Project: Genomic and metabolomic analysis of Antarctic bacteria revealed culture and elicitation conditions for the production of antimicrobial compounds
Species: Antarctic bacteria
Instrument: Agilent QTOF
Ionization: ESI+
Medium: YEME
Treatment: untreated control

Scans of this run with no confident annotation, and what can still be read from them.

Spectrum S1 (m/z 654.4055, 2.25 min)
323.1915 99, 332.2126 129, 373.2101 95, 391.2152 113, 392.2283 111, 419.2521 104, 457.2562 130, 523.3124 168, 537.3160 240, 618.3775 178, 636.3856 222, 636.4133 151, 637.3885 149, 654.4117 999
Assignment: Best ion formula, uncertain: C32H56N5O9+. This scan alone may not settle the call.
Peak formulas, by exact mass: 323.1915: C12H27N4O6+; 332.2126: C22H26N3+; 391.2152: C16H31N4O7+; 457.2562: C22H37N2O8+; 537.3160: C28H45N2O8+; 654.4117: precursor
Ranked candidates for C32H55N5O9 [M+H]+: Stephensiolide E, CCCCCCC=CCCCC(=O)NC1C(=O)NC(CO)C(=O)NC(CO)C(=O)NC(C(C)C)C(=O)NC(C(C)C)C(=O)OC1C: 0.24; none of these: 0.76

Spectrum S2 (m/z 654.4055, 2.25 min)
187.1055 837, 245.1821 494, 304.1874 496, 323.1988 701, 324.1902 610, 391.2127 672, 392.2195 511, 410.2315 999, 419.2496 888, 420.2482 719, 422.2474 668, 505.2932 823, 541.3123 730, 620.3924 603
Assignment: Best ion formula, uncertain: C32H56N5O9+. This scan alone may not settle the call.
Peak formulas, by exact mass: 324.1902: C16H26N3O4+; 391.2127: C22H31O6+; 392.2195: C20H30N3O5+; 422.2474: C18H36N3O8+; 541.3123: C27H45N2O9+
Ranked candidates for C32H55N5O9 [M+H]+: Stephensiolide E, CCCCCCC=CCCCC(=O)NC1C(=O)NC(CO)C(=O)NC(CO)C(=O)NC(C(C)C)C(=O)NC(C(C)C)C(=O)OC1C: 0.24; none of these: 0.76

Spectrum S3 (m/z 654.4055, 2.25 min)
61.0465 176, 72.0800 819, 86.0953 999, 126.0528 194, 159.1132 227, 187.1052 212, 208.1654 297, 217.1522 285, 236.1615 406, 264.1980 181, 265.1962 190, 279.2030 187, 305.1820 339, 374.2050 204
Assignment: Best ion formula, uncertain: C32H56N5O9+. This scan alone may not settle the call.
Peak formulas, by exact mass: 72.0800: C4H10N+; 86.0953: C5H12N+; 159.1132: C7H15N2O2+; 208.1654: C8H22N3O3+; 265.1962: C20H25+
Ranked candidates for C32H55N5O9 [M+H]+: Stephensiolide E, CCCCCCC=CCCCC(=O)NC1C(=O)NC(CO)C(=O)NC(CO)C(=O)NC(C(C)C)C(=O)NC(C(C)C)C(=O)OC1C: 0.24; none of these: 0.76

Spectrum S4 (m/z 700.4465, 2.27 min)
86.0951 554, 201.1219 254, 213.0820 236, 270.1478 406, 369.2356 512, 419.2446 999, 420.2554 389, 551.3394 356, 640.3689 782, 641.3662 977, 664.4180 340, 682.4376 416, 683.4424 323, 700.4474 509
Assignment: Neutral losses: H2O to 682.4376. Small ions: 86.0951 C5H12N+. Commonly read as 86.0951 (leucine or isoleucine immonium), though other structures fit.

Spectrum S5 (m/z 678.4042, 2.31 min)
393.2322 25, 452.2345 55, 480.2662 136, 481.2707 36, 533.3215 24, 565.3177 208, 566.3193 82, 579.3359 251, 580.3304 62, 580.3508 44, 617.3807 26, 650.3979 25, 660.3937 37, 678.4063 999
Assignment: Best ion formula, uncertain: C32H57N5NaO9+. Another ion of the same compound would help confirm this.
Peak formulas, by exact mass: 660.3937: C32H55N5NaO8+ loss of H2O; 678.4063: precursor

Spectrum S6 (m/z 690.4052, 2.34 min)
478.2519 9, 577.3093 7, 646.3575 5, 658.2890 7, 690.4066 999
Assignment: C33H57N5NaO9+; most likely C33H57N5O9 as [M+Na]+. No structure assigned. This scan alone may not settle the call.
Ranked candidates for C33H57N5O9 [M+Na]+: Stephensiolide F, CCCCCCC=CCCCC(=O)NC1C(=O)NC(CO)C(=O)NC(CO)C(=O)NC(C(C)C)C(=O)NC(C(C)CC)C(=O)OC1C: 0.24; none of these: 0.76

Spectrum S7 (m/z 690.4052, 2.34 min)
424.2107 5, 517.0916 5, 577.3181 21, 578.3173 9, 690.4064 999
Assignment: C33H57N5NaO9+; most likely C33H57N5O9 as [M+Na]+. No structure assigned. This scan alone may not settle the call.
Ranked candidates for C33H57N5O9 [M+Na]+: Stephensiolide F, CCCCCCC=CCCCC(=O)NC1C(=O)NC(CO)C(=O)NC(CO)C(=O)NC(C(C)C)C(=O)NC(C(C)CC)C(=O)OC1C: 0.24; none of these: 0.76

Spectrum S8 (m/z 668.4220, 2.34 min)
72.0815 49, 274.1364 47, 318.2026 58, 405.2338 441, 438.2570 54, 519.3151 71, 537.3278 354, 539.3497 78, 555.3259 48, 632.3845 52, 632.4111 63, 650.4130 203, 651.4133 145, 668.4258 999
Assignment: Best ion formula, uncertain: C33H58N5O9+. This scan alone may not settle the call.
Peak formulas, by exact mass: 72.0815: C4H10N+; 539.3497: C32H47N2O5+; 555.3259: C28H47N2O9+; 650.4130: C33H56N5O8+ loss of H2O; 668.4258: precursor
Ranked candidates for C33H57N5O9 [M+H]+: Stephensiolide F, CCCCCCC=CCCCC(=O)NC1C(=O)NC(CO)C(=O)NC(CO)C(=O)NC(C(C)C)C(=O)NC(C(C)CC)C(=O)OC1C: 0.15; none of these: 0.85

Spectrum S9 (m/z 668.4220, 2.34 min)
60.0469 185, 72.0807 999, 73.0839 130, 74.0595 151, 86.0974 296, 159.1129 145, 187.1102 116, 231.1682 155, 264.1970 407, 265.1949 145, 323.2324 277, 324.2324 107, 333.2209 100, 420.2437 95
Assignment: Best ion formula, uncertain: C33H58N5O9+. This scan alone may not settle the call.
Peak formulas, by exact mass: 72.0807: C4H10N+; 74.0595: C3H8NO+; 86.0974: C5H12N+; 159.1129: C7H15N2O2+; 187.1102: C13H15O+; 264.1970: C16H26NO2+; 265.1949: C20H25+; 323.2324: C18H31N2O3+; 324.2324: C22H30NO+; 333.2209: C24H29O+
Ranked candidates for C33H57N5O9 [M+H]+: Stephensiolide F, CCCCCCC=CCCCC(=O)NC1C(=O)NC(CO)C(=O)NC(CO)C(=O)NC(C(C)C)C(=O)NC(C(C)CC)C(=O)OC1C: 0.28; none of these: 0.72

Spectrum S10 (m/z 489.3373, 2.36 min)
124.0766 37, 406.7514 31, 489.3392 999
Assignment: Ion formula C24H50NaO8+; adduct and structure open. Another ion of the same compound would help confirm this.

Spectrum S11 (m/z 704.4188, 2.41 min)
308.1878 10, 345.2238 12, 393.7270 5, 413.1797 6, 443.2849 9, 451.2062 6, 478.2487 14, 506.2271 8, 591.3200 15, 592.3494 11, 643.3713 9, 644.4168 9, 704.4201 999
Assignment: Best ion formula, uncertain: C34H59N5NaO9+. Another ion of the same compound would help confirm this.
Peak formulas, by exact mass: 308.1878: C18H22N5+; 643.3713: C32H52N4NaO8+ loss of C2H7NO; 704.4201: precursor

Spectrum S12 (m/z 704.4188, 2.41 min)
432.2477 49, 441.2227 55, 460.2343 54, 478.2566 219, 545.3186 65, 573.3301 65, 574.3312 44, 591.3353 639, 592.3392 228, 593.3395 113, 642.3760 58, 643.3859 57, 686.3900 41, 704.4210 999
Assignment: Best ion formula, uncertain: C34H59N5NaO9+.
Peak formulas, by exact mass: 478.2566: C24H36N3O7+; 704.4210: precursor

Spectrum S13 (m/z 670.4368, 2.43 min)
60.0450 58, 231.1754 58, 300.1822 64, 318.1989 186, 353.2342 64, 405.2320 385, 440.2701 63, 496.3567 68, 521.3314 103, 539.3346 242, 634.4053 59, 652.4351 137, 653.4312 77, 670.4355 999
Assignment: Best ion formula, uncertain: C33H60N5O9+. This scan alone may not settle the call.
Peak formulas, by exact mass: 60.0450: C2H6NO+; 231.1754: C16H23O+; 318.1989: C14H28N3O5+; 405.2320: C17H33N4O7+; 539.3346: C28H47N2O8+; 670.4355: precursor
Ranked candidates for C33H59N5O9 [M+H]+: Stephensiolide I, CCCCCCCCCCCC(=O)NC1C(=O)NC(CO)C(=O)NC(CO)C(=O)NC(C(C)C)C(=O)NC(C(C)CC)C(=O)OC1C: 0.25; CCCCCCCCC1OC(=O)CN=C(O)C(C(C)O)N=C(O)C(CO)N=C(O)C(C(C)C)N=C(O)C(CC(C)C)N(C)C(=O)C1C: 0.03; none of these: 0.72

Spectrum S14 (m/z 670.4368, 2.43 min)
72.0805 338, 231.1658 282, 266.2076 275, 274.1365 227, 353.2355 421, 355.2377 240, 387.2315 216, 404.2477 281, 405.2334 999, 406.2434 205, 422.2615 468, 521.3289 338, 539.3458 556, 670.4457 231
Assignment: Best ion formula, uncertain: C33H60N5O9+.
Peak formulas, by exact mass: 72.0805: C4H10N+; 266.2076: C11H28N3O4+; 387.2315: C15H35N2O9+; 404.2477: C17H34N5O6+; 521.3289: C27H45N4O6+
Ranked candidates for C33H59N5O9 [M+H]+: Stephensiolide I, CCCCCCCCCCCC(=O)NC1C(=O)NC(CO)C(=O)NC(CO)C(=O)NC(C(C)C)C(=O)NC(C(C)CC)C(=O)OC1C: 0.37; none of these: 0.63

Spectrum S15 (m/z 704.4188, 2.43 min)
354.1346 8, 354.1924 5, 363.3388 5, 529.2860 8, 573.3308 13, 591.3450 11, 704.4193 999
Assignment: Best ion formula, uncertain: C34H59N5NaO9+. Another ion of the same compound would help confirm this.
Peak formulas, by exact mass: 363.3388: C23H43N2O+; 704.4193: precursor

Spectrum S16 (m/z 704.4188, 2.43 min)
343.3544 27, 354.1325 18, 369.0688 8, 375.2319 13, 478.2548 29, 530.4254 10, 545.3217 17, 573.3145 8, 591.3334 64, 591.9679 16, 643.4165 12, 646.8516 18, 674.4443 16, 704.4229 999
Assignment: Best ion formula, uncertain: C34H59N5NaO9+. Another ion of the same compound would help confirm this.
Peak formulas, by exact mass: 343.3544: C22H47O2+; 704.4229: precursor

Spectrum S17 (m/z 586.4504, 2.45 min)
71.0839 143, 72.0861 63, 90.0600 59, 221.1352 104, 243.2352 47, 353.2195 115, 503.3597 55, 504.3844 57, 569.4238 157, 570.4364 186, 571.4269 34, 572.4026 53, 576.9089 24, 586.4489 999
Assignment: Ion formula C29H64NO10+; adduct and structure open. This scan alone may not settle the call.

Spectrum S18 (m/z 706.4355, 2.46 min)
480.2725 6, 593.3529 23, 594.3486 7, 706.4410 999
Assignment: C34H61N5NaO9+; most likely C34H61N5O9 as [M+Na]+. No structure assigned. Likely class: Peptidomimetics. This scan alone may not settle the call.
Peak formulas, by exact mass: 480.2725: C24H38N3O7+; 706.4410: precursor
Ranked candidates for C34H61N5O9 [M+Na]+: Stephensiolide K, CCCCCCCCCCCC(=O)NC1C(=O)NC(CO)C(=O)NC(CO)C(=O)NC(C(C)CC)C(=O)NC(C(C)CC)C(=O)OC1C: 0.17; CCCCCCC1CC(=O)NC(CC(C)C)C(=O)NC(CO)C(=O)NC(C(C)O)C(=O)NC(CC(C)C)C(=O)NC(C(C)CC)C(=O)O1 (in silico): 0.03; none of these: 0.80

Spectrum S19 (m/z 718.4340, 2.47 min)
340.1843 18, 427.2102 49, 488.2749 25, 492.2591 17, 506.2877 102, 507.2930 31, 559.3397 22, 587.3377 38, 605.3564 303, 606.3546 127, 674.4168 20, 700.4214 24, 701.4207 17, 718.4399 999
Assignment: Best ion formula, uncertain: C35H61N5NaO9+. Another ion of the same compound would help confirm this.
Peak formulas, by exact mass: 506.2877: C26H40N3O7+; 700.4214: C35H59N5NaO8+ loss of H2O; 718.4399: precursor

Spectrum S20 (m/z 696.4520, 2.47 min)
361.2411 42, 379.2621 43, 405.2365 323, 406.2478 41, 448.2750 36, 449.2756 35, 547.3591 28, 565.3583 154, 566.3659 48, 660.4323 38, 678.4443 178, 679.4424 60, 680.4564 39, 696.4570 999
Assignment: C35H62N5O9+; most likely C35H61N5O9 as [M+H]+. No structure assigned. Likely class: Peptidomimetics.
Peak formulas, by exact mass: 379.2621: C26H35O2+; 660.4323: C35H58N5O7+ loss of 2 H2O; 678.4443: C35H60N5O8+ loss of H2O; 696.4570: precursor
Ranked candidates for C35H61N5O9 [M+H]+: Stephensiolide J, CCCCCCCCC=CCCCC(=O)NC1C(=O)NC(CO)C(=O)NC(CO)C(=O)NC(C(C)C)C(=O)NC(C(C)CC)C(=O)OC1C: 0.44; CC(C)CC1NC(=O)C(C(C)C)NC(=O)CNC(=O)CC(C(C)CC(C)CCCCCC(=O)O)OC(=O)C(C(C)C)NC(=O)C(C)NC1=O (in silico): 0.03; none of these: 0.53

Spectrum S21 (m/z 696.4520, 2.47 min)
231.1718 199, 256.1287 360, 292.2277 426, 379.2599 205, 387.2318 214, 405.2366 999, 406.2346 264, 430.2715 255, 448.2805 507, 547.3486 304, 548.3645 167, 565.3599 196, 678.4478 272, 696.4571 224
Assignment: Best ion formula, uncertain: C35H62N5O9+. This scan alone may not settle the call.
Peak formulas, by exact mass: 256.1287: C11H18N3O4+; 292.2277: C18H30NO2+; 387.2318: C15H35N2O9+; 406.2346: C21H32N3O5+; 448.2805: C24H38N3O5+; 678.4478: C35H60N5O8+ loss of H2O; 696.4571: precursor
Ranked candidates for C35H61N5O9 [M+H]+: Stephensiolide J, CCCCCCCCC=CCCCC(=O)NC1C(=O)NC(CO)C(=O)NC(CO)C(=O)NC(C(C)C)C(=O)NC(C(C)CC)C(=O)OC1C: 0.27; none of these: 0.73

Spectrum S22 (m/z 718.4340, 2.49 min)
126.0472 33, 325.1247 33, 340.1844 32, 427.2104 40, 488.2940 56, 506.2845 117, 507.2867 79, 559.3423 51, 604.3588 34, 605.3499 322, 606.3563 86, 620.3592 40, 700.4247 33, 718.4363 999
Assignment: Best ion formula, uncertain: C35H61N5NaO9+.
Peak formulas, by exact mass: 700.4247: C35H59N5NaO8+ loss of H2O; 718.4363: precursor
Ranked candidates for C35H61N5O9 [M+Na]+: Stephensiolide J, CCCCCCCCC=CCCCC(=O)NC1C(=O)NC(CO)C(=O)NC(CO)C(=O)NC(C(C)C)C(=O)NC(C(C)CC)C(=O)OC1C: 0.38; none of these: 0.62

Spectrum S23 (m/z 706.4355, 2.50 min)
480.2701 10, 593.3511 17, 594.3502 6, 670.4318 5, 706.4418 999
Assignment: C34H61N5NaO9+; most likely C34H61N5O9 as [M+Na]+. No structure assigned. Likely class: Peptidomimetics. This scan alone may not settle the call.
Ranked candidates for C34H61N5O9 [M+Na]+: Stephensiolide K, CCCCCCCCCCCC(=O)NC1C(=O)NC(CO)C(=O)NC(CO)C(=O)NC(C(C)CC)C(=O)NC(C(C)CC)C(=O)OC1C: 0.17; CCCCCCC1CC(=O)NC(CC(C)C)C(=O)NC(CO)C(=O)NC(C(C)O)C(=O)NC(CC(C)C)C(=O)NC(C(C)CC)C(=O)O1 (in silico): 0.03; none of these: 0.80

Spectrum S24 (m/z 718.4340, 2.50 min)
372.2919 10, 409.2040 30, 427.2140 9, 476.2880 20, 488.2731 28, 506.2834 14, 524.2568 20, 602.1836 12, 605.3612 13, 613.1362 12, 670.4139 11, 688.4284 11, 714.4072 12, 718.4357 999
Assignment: Best ion formula, uncertain: C35H61N5NaO9+. Another ion of the same compound would help confirm this.
Peak formulas, by exact mass: 670.4139: C34H57N5NaO7+ loss of CH4O2; 688.4284: C34H59N5NaO8+ loss of CH2O; 718.4357: precursor

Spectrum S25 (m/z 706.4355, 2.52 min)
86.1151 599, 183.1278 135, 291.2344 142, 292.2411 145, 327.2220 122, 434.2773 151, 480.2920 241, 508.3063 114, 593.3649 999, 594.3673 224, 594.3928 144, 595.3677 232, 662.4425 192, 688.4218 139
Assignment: C34H61N5NaO9+; most likely C34H61N5O9 as [M+Na]+. No structure assigned. This scan alone may not settle the call.
Peak formulas, by exact mass: 662.4425: C33H61N5NaO7+ loss of CO2; 688.4218: C34H59N5NaO8+ loss of H2O
Ranked candidates for C34H61N5O9 [M+Na]+: Stephensiolide K, CCCCCCCCCCCC(=O)NC1C(=O)NC(CO)C(=O)NC(CO)C(=O)NC(C(C)CC)C(=O)NC(C(C)CC)C(=O)OC1C: 0.17; CCCCCCC1CC(=O)NC(CC(C)C)C(=O)NC(CO)C(=O)NC(C(C)O)C(=O)NC(CC(C)C)C(=O)NC(C(C)CC)C(=O)O1 (in silico): 0.03; none of these: 0.80

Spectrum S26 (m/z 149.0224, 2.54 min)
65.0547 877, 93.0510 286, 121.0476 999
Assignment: Ion formula C8H5O3+; adduct and structure open. This scan alone may not settle the call.

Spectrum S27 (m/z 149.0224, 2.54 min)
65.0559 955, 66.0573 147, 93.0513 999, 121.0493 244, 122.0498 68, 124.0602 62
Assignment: Best ion formula, uncertain: C8H5O3+. This scan alone may not settle the call. Much of the strong signal is not assigned to this ion.

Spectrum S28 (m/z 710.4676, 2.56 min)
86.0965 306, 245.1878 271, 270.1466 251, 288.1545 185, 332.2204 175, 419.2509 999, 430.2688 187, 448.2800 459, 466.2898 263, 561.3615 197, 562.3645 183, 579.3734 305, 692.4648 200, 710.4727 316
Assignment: Tentative formulas, best first: C39H69NO8P+ 0.09. Small ions: 86.0965 C5H12N+. Commonly read as 86.0965 (leucine or isoleucine immonium), though other structures fit.

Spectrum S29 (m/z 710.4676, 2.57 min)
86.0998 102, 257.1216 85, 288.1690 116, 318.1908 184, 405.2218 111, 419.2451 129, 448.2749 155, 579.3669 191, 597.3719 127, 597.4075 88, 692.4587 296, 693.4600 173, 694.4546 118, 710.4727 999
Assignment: Neutral losses: H2O to 692.4587.
